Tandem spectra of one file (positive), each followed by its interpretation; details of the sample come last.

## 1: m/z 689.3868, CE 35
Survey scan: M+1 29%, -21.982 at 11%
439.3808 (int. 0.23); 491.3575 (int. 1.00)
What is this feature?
No confident match or formula. Retention time: 92.2 min.

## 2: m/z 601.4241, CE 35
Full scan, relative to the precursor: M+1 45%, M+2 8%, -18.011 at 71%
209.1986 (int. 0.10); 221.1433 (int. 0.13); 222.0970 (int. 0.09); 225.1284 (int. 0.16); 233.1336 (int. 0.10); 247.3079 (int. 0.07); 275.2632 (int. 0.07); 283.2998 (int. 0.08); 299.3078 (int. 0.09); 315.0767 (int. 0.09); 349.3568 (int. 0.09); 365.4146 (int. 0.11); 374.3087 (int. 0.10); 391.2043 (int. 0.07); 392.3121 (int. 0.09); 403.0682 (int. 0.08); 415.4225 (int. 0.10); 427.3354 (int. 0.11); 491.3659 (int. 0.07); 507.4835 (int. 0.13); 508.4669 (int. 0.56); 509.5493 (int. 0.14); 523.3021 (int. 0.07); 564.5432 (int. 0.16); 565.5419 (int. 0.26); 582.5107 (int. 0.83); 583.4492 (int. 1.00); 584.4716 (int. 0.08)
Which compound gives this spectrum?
Best ion formula, uncertain: C40H57O4+. Much of the strong signal is not assigned to this ion. Retention time: 91.9 min.

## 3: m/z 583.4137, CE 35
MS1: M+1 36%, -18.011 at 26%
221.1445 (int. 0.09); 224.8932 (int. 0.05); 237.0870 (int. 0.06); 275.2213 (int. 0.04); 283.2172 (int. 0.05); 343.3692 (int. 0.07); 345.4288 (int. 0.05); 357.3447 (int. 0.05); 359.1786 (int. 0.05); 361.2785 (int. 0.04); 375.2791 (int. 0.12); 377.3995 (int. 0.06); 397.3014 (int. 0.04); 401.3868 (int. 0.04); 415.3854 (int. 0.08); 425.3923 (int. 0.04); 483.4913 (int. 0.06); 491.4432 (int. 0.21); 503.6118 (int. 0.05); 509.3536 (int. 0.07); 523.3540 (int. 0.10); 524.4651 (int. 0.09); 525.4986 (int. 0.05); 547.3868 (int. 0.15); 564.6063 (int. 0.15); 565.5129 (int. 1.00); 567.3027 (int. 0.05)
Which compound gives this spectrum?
Best ion formula, uncertain: C40H55O3+. Another ion of the same compound would help confirm this. Much of the strong signal is not assigned to this ion. Retention time: 91.8 min.

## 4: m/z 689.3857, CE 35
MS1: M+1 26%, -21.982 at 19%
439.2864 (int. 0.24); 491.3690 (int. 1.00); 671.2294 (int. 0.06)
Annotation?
Formula candidates: C36H58NaO11+ (score 0.09, explains 77%). Retention time: 92.3 min.

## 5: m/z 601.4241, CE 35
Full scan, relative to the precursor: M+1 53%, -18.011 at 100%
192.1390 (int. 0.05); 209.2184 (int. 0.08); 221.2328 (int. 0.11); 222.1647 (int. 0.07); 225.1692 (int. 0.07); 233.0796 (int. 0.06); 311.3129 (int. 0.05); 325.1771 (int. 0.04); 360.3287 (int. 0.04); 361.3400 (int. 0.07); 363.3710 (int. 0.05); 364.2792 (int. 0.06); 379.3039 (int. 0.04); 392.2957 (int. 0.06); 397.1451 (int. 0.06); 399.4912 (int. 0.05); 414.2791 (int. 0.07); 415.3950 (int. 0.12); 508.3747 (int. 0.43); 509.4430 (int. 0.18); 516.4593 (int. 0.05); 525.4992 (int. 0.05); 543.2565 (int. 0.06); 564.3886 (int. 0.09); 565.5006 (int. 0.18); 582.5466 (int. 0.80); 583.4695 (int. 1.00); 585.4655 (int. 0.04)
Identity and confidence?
Best ion formula, uncertain: C40H57O4+. This scan alone may not settle the call. Much of the strong signal is not assigned to this ion. Retention time: 91.9 min.

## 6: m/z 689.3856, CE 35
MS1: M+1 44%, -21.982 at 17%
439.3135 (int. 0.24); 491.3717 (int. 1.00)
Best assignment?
Formula candidates: C33H57N2O13+ (score 0.08, explains 81%). Retention time: 92.1 min.

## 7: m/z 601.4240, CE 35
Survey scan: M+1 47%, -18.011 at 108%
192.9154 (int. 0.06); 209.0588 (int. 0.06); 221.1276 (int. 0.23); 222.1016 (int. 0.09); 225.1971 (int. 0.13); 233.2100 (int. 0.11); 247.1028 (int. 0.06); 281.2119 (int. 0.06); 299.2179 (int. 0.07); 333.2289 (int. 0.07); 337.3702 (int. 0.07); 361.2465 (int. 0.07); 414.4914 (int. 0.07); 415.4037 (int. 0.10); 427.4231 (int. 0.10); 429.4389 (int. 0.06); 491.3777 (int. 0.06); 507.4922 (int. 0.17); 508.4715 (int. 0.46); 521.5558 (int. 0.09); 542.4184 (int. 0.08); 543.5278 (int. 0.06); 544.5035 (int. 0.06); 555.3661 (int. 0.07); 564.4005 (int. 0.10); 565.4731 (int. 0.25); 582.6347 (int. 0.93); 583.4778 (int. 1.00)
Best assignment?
Best ion formula, uncertain: C40H57O4+. This scan alone may not settle the call. Much of the strong signal is not assigned to this ion. Retention time: 91.8 min.

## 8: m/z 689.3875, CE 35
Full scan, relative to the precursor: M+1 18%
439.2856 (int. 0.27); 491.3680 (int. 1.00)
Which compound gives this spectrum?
Formula candidates: C38H57O11+ (score 0.09, explains 67%). Retention time: 92.3 min.

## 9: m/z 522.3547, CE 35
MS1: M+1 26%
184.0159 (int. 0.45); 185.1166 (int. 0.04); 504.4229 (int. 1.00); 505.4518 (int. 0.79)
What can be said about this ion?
Best ion formula, uncertain: C26H53NO7P+. This scan alone may not settle the call. Much of the strong signal is not assigned to this ion. Retention time: 92.9 min.

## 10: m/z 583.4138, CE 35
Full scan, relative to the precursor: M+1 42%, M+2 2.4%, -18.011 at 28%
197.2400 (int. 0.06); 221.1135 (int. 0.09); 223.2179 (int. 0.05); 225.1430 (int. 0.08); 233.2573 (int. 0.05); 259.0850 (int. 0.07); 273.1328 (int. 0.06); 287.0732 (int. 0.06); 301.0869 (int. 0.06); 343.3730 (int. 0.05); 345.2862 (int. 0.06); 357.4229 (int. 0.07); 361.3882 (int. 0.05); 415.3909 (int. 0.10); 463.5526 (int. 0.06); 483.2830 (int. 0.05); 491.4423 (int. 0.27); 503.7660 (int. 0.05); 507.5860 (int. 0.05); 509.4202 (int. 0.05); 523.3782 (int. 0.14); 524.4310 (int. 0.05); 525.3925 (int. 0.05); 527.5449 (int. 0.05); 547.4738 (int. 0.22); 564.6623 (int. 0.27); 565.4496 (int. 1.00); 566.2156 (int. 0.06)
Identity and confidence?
Best ion formula, uncertain: C40H55O3+. Another ion of the same compound would help confirm this. Much of the strong signal is not assigned to this ion. Retention time: 91.9 min.

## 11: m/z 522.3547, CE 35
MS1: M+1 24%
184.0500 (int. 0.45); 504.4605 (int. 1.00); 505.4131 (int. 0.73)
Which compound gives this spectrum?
Best ion formula, uncertain: C26H53NO7P+. Much of the strong signal is not assigned to this ion. Retention time: 92.8 min.

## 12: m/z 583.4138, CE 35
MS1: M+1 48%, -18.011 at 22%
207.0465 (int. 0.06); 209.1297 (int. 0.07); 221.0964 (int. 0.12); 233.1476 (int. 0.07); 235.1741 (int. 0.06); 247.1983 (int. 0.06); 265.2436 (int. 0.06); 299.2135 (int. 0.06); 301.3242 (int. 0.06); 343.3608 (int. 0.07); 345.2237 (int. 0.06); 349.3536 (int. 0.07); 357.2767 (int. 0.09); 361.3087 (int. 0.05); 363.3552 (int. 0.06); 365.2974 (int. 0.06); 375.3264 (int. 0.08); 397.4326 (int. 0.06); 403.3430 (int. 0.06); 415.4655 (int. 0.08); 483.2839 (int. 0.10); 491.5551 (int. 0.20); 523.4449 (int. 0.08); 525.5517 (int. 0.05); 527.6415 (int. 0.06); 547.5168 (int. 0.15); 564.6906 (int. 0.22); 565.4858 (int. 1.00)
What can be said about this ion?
Best ion formula, uncertain: C40H55O3+. Another ion of the same compound would help confirm this. Much of the strong signal is not assigned to this ion. Retention time: 91.8 min.

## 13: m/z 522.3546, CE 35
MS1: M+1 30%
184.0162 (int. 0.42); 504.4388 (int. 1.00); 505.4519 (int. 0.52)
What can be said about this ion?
Best ion formula, uncertain: C26H53NO7P+. This scan alone may not settle the call. Much of the strong signal is not assigned to this ion. Retention time: 92.9 min.

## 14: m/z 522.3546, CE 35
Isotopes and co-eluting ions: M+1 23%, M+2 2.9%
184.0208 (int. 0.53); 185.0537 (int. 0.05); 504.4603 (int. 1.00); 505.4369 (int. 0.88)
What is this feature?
Best ion formula, uncertain: C26H53NO7P+. This scan alone may not settle the call. Much of the strong signal is not assigned to this ion. Retention time: 92.9 min.

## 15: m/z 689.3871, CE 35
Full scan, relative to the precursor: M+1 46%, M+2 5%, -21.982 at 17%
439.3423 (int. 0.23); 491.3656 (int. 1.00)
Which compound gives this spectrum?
Formula candidates: C31H62O14P+ (score 0.53, explains 86%); C36H58NaO11+ (score 0.42, explains 86%). Top candidate: [M+H]+ of C31H61O14P. Under C31H62O14P+: main product ions: 491.3656 C30H52O3P+, 439.3423 C26H47O5+. Retention time: 92.1 min.

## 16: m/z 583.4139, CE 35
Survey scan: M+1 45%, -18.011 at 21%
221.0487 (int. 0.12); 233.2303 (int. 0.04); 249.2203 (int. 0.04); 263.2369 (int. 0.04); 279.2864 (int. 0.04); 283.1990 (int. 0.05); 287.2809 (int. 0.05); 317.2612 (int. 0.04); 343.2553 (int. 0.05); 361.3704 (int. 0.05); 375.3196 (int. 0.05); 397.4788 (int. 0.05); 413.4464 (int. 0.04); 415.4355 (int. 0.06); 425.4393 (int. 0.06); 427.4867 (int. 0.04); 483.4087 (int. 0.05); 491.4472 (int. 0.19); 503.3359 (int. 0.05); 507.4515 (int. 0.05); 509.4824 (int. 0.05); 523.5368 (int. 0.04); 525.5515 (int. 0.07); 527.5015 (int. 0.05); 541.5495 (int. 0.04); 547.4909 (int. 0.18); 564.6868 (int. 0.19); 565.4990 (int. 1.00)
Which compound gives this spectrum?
Best ion formula, uncertain: C40H55O3+. Another ion of the same compound would help confirm this. Much of the strong signal is not assigned to this ion. Retention time: 91.8 min.

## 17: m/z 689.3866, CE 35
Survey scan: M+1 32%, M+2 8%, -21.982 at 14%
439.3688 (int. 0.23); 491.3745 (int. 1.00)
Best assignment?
Formula candidates: C31H62O14P+ (score 0.82, explains 74%). Top candidate: [M+H]+ of C31H61O14P. Retention time: 92.2 min.

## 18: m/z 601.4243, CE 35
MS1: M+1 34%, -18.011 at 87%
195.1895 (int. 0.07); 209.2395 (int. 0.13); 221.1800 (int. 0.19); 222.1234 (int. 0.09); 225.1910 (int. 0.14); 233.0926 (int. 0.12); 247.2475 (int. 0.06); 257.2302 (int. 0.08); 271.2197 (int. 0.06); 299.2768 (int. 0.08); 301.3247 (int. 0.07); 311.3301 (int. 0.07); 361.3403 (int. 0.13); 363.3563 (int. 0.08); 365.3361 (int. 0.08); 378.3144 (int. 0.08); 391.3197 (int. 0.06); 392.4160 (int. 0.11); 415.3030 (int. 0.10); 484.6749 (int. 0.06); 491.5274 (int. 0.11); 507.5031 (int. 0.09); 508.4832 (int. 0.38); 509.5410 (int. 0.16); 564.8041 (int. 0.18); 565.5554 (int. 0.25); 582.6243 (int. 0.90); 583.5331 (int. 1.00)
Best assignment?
Best ion formula, uncertain: C40H57O4+. This scan alone may not settle the call. Much of the strong signal is not assigned to this ion. Retention time: 91.8 min.

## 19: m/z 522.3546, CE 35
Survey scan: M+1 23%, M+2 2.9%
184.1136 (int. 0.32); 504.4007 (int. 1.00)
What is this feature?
Best ion formula, uncertain: C26H53NO7P+. This scan alone may not settle the call. Much of the strong signal is not assigned to this ion. Retention time: 92.9 min.

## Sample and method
Listed for the study as a whole: Petroselinum crispum, blank sample
Mass spectrometer: LTQ-FT (Thermo Fisher Scientific)
Sample: tissue: shoot; treatment: cultivation shelf grown; cultivar: Paramount; organism: Petroselinum crispum
Project: LC-MS analysis of parsley
Accession: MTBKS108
